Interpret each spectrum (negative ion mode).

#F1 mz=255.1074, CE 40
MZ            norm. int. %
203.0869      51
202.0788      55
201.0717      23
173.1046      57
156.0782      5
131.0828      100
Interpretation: Not annotated. The spectrum may be mixed. It comes off at 412 s.

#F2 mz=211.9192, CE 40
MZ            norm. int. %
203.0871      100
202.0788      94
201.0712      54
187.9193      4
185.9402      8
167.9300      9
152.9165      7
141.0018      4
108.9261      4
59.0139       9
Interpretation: Reads as inorganic or metal-containing ion. The spectrum may be mixed. It comes off at 420 s.

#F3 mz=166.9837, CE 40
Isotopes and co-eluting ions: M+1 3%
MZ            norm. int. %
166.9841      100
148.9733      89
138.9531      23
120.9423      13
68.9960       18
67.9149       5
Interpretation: Reads as inorganic or metal-containing ion. It comes off at 425 s.

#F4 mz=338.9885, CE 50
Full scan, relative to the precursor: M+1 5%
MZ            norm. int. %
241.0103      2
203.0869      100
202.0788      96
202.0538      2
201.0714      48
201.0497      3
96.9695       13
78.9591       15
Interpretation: Tentative composition C6H13O12P2-. Some main peaks are unassigned, so the spectrum may be mixed. It comes off at 421 s.

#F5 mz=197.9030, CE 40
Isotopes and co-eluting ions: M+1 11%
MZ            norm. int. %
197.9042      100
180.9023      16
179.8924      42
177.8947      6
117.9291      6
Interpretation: Reads as inorganic or metal-containing ion. It comes off at 420 s.

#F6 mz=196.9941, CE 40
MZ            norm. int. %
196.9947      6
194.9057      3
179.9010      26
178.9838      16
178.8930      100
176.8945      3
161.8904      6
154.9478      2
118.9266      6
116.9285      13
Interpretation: Reads as inorganic or metal-containing ion. The spectrum may be mixed. It comes off at 424 s.

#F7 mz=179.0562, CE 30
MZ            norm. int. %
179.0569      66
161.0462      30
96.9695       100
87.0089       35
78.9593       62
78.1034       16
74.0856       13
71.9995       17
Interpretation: Tentative composition C6H11O6-. The spectrum may be mixed. It comes off at 422 s.

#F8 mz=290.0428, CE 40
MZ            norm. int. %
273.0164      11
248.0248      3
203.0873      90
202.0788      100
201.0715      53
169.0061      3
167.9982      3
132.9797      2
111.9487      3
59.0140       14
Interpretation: Losses from the precursor: NH3 to 273.0164. It comes off at 413 s.

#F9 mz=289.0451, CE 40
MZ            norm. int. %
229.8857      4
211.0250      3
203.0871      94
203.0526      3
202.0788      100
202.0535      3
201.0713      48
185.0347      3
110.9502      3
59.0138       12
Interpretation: Tentative formulas, best first: C16H14ClOS- 0.54. The first would be C16H15ClOS as [M-H]-. It comes off at 414 s.

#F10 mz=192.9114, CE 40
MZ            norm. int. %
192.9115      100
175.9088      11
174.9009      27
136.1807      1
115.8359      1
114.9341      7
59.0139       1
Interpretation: Reads as inorganic or metal-containing ion. It comes off at 420 s.

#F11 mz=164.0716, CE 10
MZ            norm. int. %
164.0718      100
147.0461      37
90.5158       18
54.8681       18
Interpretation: Likely formula C9H11NO2 ([M-H]-, ion C9H10NO2-). A better scan would help confirm this. It comes off at 411 s.
Peaks:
m/z 147.0461 C9H7O2-
m/z 164.0718 precursor

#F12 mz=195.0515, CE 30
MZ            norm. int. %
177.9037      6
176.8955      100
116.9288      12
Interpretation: Tentative composition C6H11O7-. The spectrum may be mixed. It comes off at 425 s.

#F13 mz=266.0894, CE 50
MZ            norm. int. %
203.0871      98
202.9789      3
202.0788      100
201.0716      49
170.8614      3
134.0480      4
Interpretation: Tentative composition C10H12N5O4-. Some main peaks are unassigned, so the spectrum may be mixed. The spectrum may be mixed. It comes off at 410 s.

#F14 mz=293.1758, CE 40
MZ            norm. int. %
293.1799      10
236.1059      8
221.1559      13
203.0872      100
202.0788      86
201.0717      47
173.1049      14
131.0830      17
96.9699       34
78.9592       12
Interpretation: Tentative composition C17H25O4-. Some main peaks are unassigned, so the spectrum may be mixed. The spectrum may be mixed. It comes off at 411 s.

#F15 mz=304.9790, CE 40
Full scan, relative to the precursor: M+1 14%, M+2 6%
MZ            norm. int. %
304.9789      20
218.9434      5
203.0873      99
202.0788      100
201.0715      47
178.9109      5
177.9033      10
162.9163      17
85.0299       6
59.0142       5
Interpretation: No confident match or formula. It comes off at 420 s.

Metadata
Acquired on: Thermo Orbitrap Exploris 120
Run type: pooled QC
This injection: material: Colon; chromatography: HILIC; Atlantis Premier BEH Z-HILIC Column (2.1 × 100 mm, 1.7 μm)
Project: Metabolic Flux Analysis of Glycolysis and the Pentose Phosphate Pathway Using U-¹³C-Glucose Stable Isotope Tracing in WT type and TIGAR-knockout HIEC-6 cells
